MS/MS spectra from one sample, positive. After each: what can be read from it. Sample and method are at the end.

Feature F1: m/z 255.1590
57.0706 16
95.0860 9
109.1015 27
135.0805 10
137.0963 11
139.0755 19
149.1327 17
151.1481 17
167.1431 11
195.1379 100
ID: Likely formula C14H22O4 ([M+H]+, ion C14H23O4+). Estimated probability 0.90. Eluted at 7.7 min.
Peak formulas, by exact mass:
- 57.0706: C4H9+
- 95.0860: C7H11+
- 109.1015: C8H13+
- 135.0805: C9H11O+
- 137.0963: C9H13O+
- 139.0755: C8H11O2+
- 149.1327: C11H17+
- 151.1481: C11H19+
- 167.1431: C11H19O+
- 195.1379: C12H19O2+

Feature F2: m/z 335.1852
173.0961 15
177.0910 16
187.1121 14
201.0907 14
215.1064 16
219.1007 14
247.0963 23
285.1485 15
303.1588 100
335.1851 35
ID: Ion formula C19H27O5+; adduct and structure open. Estimated probability 1.00. Eluted at 7.7 min.
Peak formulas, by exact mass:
- 173.0961: C12H13O+
- 177.0910: C11H13O2+
- 187.1121: C13H15O+
- 201.0907: C13H13O2+
- 215.1064: C14H15O2+
- 247.0963: C14H15O4+
- 285.1485: C18H21O3+
- 335.1851: precursor

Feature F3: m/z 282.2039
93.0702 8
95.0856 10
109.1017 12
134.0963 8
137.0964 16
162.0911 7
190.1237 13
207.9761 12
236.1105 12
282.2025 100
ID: Not annotated. Eluted at 7.8 min.

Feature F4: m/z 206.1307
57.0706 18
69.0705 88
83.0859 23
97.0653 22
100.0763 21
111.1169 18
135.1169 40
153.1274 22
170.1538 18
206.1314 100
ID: Neutral losses: HCl to 170.1538. By mass alone: 153.1274 C10H17O+, 135.1169 C10H15+, 111.1169 C8H15+, 100.0763 C5H10NO+, 97.0653 C6H9O+, 83.0859 C6H11+. Eluted at 7.9 min.

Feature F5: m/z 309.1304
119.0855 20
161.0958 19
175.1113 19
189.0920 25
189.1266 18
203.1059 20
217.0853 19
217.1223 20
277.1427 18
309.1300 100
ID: Likely formula C14H22O6 ([M+Na]+, ion C14H22NaO6+). Another ion of the same compound would help confirm this. Estimated probability 0.74. Eluted at 7.9 min.
Peak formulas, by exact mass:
- 119.0855: C9H11+
- 161.0958: C11H13O+
- 175.1113: C12H15O+
- 189.0920: C12H13O2+
- 217.1223: C14H17O2+
- 309.1300: precursor

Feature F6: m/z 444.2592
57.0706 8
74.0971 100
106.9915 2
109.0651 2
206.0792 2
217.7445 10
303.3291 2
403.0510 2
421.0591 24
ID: By mass alone: 74.0971 C4H12N+. Ranked ion formulas (unconfirmed): C22H38NO8+ 0.29. Eluted at 8.0 min.

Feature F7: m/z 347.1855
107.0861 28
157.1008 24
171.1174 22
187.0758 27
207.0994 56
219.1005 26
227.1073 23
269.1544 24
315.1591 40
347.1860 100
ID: Ion formula C20H27O5+; adduct and structure open. Estimated probability 0.99. Eluted at 8.0 min.
Peak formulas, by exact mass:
- 107.0861: C8H11+
- 157.1008: C12H13+
- 171.1174: C13H15+
- 187.0758: C12H11O2+
- 227.1073: C15H15O2+
- 269.1544: C18H21O2+
- 315.1591: C19H23O4+
- 347.1860: precursor

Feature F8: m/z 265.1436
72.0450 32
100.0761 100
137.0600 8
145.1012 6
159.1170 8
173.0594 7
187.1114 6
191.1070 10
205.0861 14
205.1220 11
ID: Ion formula C15H21O4+; adduct and structure open. Much of the strong signal is not assigned to this ion. Eluted at 8.0 min.

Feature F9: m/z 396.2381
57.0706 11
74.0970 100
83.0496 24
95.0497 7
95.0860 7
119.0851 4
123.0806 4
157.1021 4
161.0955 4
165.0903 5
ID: Best ion formula, uncertain: C21H34NO6+. Estimated probability 0.75. Eluted at 8.0 min.
Peak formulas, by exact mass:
- 57.0706: C4H9+
- 74.0970: C4H12N+
- 83.0496: C5H7O+
- 95.0497: C6H7O+
- 95.0860: C7H11+
- 119.0851: C9H11+
- 123.0806: C8H11O+
- 157.1021: C12H13+

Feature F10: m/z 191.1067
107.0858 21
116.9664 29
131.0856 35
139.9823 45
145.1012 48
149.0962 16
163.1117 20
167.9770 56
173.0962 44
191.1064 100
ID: Ion formula C12H15O2+; adduct and structure open. Estimated probability 1.00. Eluted at 8.1 min.
Peak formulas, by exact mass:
- 107.0858: C8H11+
- 131.0856: C10H11+
- 145.1012: C11H13+
- 149.0962: C10H13O+
- 163.1117: C11H15O+
- 173.0962: C12H13O+
- 191.1064: precursor

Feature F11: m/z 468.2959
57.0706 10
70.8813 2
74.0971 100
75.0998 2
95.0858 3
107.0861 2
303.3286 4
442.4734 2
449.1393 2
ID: Best ion formula, uncertain: C25H42NO7+. A better scan would help confirm this. Estimated probability 0.72. Eluted at 8.1 min.
Peak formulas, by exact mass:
- 57.0706: C4H9+
- 74.0971: C4H12N+

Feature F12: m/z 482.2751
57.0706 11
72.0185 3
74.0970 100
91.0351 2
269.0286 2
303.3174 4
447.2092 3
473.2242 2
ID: By mass alone: 74.0970 C4H12N+. Ranked ion formulas (unconfirmed): C25H40NO8+ 0.43. Eluted at 8.3 min.

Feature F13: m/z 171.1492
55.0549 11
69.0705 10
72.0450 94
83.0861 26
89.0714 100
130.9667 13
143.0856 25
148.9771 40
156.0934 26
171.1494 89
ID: Tentatively 3-Cyclohexyl-1,1-dimethylurea, CN(C)C(=O)NC1CCCCC1 (C9H18N2O, [M+H]+). Estimated probability 0.54. Eluted at 8.3 min.
Possible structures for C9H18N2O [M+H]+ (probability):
- 3-Cyclohexyl-1,1-dimethylurea, CN(C)C(=O)NC1CCCCC1, p=0.54
- other, p=0.46
Peak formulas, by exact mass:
- 55.0549: C4H7+
- 69.0705: C5H9+
- 72.0450: C3H6NO+
- 83.0861: C6H11+
- 89.0714: C3H9N2O+
- 171.1494: precursor

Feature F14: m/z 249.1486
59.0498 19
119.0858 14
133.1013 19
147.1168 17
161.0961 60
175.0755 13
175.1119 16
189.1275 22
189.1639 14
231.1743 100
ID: Likely formula C15H20O3 ([M+H]+, ion C15H21O3+). Estimated probability 0.89. Eluted at 8.4 min.
Peak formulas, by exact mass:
- 59.0498: C3H7O+
- 119.0858: C9H11+
- 133.1013: C10H13+
- 147.1168: C11H15+
- 161.0961: C11H13O+
- 175.0755: C11H11O2+
- 175.1119: C12H15O+
- 189.1275: C13H17O+

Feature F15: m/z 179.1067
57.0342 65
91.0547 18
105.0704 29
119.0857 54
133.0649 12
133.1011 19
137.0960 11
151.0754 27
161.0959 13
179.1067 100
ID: Likely formula C11H14O2 ([M+H]+, ion C11H15O2+). Estimated probability 0.90. Eluted at 8.4 min.
Possible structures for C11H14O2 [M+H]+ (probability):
- 5-phenylvaleric acid, O=C(O)CCCCc1ccccc1, p=0.05
- 1-phenylethyl propionate, CCC(=O)OC(C)c1ccccc1, p=0.05
- other, p=0.90
Peak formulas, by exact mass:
- 57.0342: C3H5O+
- 91.0547: C7H7+
- 105.0704: C8H9+
- 119.0857: C9H11+
- 133.0649: C9H9O+
- 133.1011: C10H13+
- 137.0960: C9H13O+
- 151.0754: C9H11O2+
- 161.0959: C11H13O+
- 179.1067: precursor

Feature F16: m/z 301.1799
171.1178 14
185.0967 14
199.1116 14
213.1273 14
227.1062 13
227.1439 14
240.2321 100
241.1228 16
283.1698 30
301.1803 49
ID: Ion formula C19H25O3+; adduct and structure open. Estimated probability 1.00. Eluted at 8.4 min.
Peak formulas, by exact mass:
- 171.1178: C13H15+
- 185.0967: C13H13O+
- 199.1116: C14H15O+
- 213.1273: C15H17O+
- 227.1439: C16H19O+
- 241.1228: C16H17O2+
- 283.1698: C19H23O2+
- 301.1803: precursor

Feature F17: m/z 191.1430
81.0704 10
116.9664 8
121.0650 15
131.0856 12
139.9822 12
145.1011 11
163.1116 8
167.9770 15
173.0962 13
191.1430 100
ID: Ion formula C13H19O+; adduct and structure open. Estimated probability 0.98. Eluted at 8.5 min.
Peak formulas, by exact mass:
- 81.0704: C6H9+
- 121.0650: C8H9O+
- 131.0856: C10H11+
- 145.1011: C11H13+
- 163.1116: C11H15O+
- 191.1430: precursor

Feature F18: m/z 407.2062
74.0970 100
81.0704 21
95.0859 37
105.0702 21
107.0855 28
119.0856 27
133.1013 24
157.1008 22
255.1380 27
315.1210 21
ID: Best ion formula, uncertain: C22H31O7+. Estimated probability 0.59. Eluted at 8.5 min.
Peak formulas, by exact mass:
- 81.0704: C6H9+
- 95.0859: C7H11+
- 105.0702: C8H9+
- 107.0855: C8H11+
- 119.0856: C9H11+
- 133.1013: C10H13+
- 157.1008: C12H13+
- 255.1380: C17H19O2+

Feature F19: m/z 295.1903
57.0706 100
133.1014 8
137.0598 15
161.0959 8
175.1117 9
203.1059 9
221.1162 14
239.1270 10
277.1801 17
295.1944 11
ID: Tentatively CC(C)(C)C1=CC(O)(CCC(=O)O)C=C(C(C)(C)C)C1=O or a related isomer (C17H26O4, [M+H]+). Estimated probability 0.55. Eluted at 8.5 min.
Possible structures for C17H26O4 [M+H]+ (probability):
- CC(C)(C)C1=CC(O)(CCC(=O)O)C=C(C(C)(C)C)C1=O, p=0.24
- other, p=0.76
Peak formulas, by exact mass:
- 57.0706: C4H9+
- 133.1014: C10H13+
- 137.0598: C8H9O2+
- 161.0959: C11H13O+
- 175.1117: C12H15O+
- 277.1801: C17H25O3+
- 295.1944: precursor

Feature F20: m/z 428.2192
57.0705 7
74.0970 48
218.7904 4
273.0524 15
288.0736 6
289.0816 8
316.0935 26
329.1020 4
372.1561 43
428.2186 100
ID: By mass alone: 74.0970 C4H12N+, 57.0705 C4H9+. Eluted at 8.6 min.

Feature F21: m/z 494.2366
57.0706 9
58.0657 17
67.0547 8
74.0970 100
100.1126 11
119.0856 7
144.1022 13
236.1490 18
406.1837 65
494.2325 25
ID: By mass alone: 144.1022 C7H14NO2+, 119.0856 C9H11+, 100.1126 C6H14N+, 74.0970 C4H12N+, 67.0547 C5H7+, 58.0657 C3H8N+. Ranked ion formulas (unconfirmed): C29H36NO4S+ 0.08. Eluted at 8.6 min.

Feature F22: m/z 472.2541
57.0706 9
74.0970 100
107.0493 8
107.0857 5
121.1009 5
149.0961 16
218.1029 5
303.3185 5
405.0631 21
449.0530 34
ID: By mass alone: 149.0961 C10H13O+, 107.0493 C7H7O+, 74.0970 C4H12N+. Eluted at 8.6 min.

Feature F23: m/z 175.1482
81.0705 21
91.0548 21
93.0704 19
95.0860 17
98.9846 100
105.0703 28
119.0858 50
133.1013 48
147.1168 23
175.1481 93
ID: Ion formula C13H19+; adduct and structure open. Possibly formed in the source. Estimated probability 0.98. Eluted at 8.7 min.
Peak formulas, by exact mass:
- 81.0705: C6H9+
- 91.0548: C7H7+
- 93.0704: C7H9+
- 95.0860: C7H11+
- 105.0703: C8H9+
- 119.0858: C9H11+
- 133.1013: C10H13+
- 147.1168: C11H15+
- 175.1481: precursor

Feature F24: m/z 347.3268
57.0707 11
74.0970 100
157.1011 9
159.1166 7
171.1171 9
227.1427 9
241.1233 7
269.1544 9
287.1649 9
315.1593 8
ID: By mass alone: 74.0970 C4H12N+. Ranked ion formulas (unconfirmed): C19H43N2O3+ 0.23. Eluted at 8.7 min.

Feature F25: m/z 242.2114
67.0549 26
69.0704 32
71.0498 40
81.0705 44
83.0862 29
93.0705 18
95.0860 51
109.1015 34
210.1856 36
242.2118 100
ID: Likely formula C14H27NO2 ([M+H]+, ion C14H28NO2+). Estimated probability 0.75. Eluted at 8.7 min.
Possible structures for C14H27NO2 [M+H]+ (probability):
- methyl (Z)-13-aminotridec-8-enoate, COC(=O)CCCCCCC=CCCCCN, p=0.41
- other, p=0.59
Peak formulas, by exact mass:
- 67.0549: C5H7+
- 69.0704: C5H9+
- 71.0498: C4H7O+
- 81.0705: C6H9+
- 83.0862: C6H11+
- 93.0705: C7H9+
- 95.0860: C7H11+
- 109.1015: C8H13+
- 210.1856: C13H24NO+
- 242.2118: precursor

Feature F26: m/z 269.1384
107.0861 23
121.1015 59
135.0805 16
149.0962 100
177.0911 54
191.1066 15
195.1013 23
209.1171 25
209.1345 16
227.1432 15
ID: Best ion formula, uncertain: C14H21O5+. Estimated probability 0.67. Eluted at 8.9 min.
Peak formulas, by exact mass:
- 107.0861: C8H11+
- 121.1015: C9H13+
- 135.0805: C9H11O+
- 149.0962: C10H13O+
- 177.0911: C11H13O2+
- 191.1066: C12H15O2+
- 195.1013: C11H15O3+
- 209.1171: C12H17O3+

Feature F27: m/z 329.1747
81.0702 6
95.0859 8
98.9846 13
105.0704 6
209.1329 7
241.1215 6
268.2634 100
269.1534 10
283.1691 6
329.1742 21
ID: Ion formula C20H25O4+; adduct and structure open. Much of the strong signal is not assigned to this ion. Eluted at 8.9 min.

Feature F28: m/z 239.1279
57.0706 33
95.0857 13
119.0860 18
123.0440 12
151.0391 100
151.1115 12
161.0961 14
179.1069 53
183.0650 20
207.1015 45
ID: Likely formula C13H18O4 ([M+H]+, ion C13H19O4+). Estimated probability 0.86. Eluted at 8.9 min.
Peak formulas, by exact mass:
- 57.0706: C4H9+
- 95.0857: C7H11+
- 119.0860: C9H11+
- 123.0440: C7H7O2+
- 151.0391: C8H7O3+
- 151.1115: C10H15O+
- 161.0961: C11H13O+
- 179.1069: C11H15O2+
- 183.0650: C9H11O4+
- 207.1015: C12H15O3+

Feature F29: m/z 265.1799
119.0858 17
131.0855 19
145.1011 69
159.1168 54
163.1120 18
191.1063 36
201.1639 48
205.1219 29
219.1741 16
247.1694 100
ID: Likely formula C16H24O3 ([M+H]+, ion C16H25O3+). Estimated probability 0.88. Eluted at 8.9 min.
Peak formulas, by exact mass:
- 119.0858: C9H11+
- 131.0855: C10H11+
- 145.1011: C11H13+
- 159.1168: C12H15+
- 163.1120: C11H15O+
- 191.1063: C12H15O2+
- 201.1639: C15H21+
- 205.1219: C13H17O2+
- 219.1741: C15H23O+
- 247.1694: C16H23O2+

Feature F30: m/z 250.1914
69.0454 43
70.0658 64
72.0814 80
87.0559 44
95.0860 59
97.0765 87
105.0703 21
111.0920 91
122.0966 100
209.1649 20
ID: Ranked ion formulas (unconfirmed): C14H24N3O+ 0.71. The first would be C14H23N3O as [M+H]+. Under C14H24N3O+: assigned ions: 209.1649 C12H21N2O+, 122.0966 C8H12N+, 111.0920 C6H11N2+, 105.0703 C8H9+, 97.0765 C5H9N2+, 95.0860 C7H11+, 87.0559 C3H7N2O+, 72.0814 C4H10N+, 70.0658 C4H8N+, 69.0454 C3H5N2+. Eluted at 8.9 min.

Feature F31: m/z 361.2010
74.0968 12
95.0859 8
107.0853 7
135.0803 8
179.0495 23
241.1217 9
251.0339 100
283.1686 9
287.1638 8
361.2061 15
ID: Best ion formula, uncertain: C21H29O5+. Much of the strong signal is not assigned to this ion. Eluted at 9.0 min.

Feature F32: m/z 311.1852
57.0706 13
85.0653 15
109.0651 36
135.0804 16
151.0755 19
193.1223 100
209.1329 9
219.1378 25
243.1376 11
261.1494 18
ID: Likely formula C17H26O5 ([M+H]+, ion C17H27O5+). Estimated probability 0.88. Eluted at 9.0 min.
Peak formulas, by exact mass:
- 57.0706: C4H9+
- 85.0653: C5H9O+
- 109.0651: C7H9O+
- 135.0804: C9H11O+
- 151.0755: C9H11O2+
- 193.1223: C12H17O2+
- 209.1329: C16H17+
- 219.1378: C14H19O2+
- 243.1376: C16H19O2+
- 261.1494: C16H21O3+

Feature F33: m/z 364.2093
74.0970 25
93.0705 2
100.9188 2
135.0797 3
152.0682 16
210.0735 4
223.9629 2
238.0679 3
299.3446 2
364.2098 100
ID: Likely formula C18H31NO5 ([M+Na]+, ion C18H31NNaO5+). Class: Carboxylic acids and derivatives. Another ion of the same compound would help confirm this. Estimated probability 0.77. Eluted at 9.0 min.
Peak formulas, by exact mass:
- 74.0970: C4H12N+
- 93.0705: C7H9+
- 152.0682: C6H11NNaO2+
- 210.0735: C8H13NNaO4+
- 364.2098: precursor

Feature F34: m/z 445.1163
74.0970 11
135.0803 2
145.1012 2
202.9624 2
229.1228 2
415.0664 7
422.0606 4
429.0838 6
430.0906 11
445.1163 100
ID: By mass alone: 145.1012 C11H13+, 74.0970 C4H12N+. Eluted at 9.0 min.

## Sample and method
Source given for the study: environmental samples
Mass spectrometer: Q Exactive HF
Preparation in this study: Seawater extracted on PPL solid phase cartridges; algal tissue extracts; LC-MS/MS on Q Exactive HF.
Material: seawater dissolved organic matter
Setting: kelp forest site 2
Extract: PPL solid phase extraction
Water position: Benthos
Project: Non-targeted Metabolomics from Kelp Forest Dissolved Organic Matter
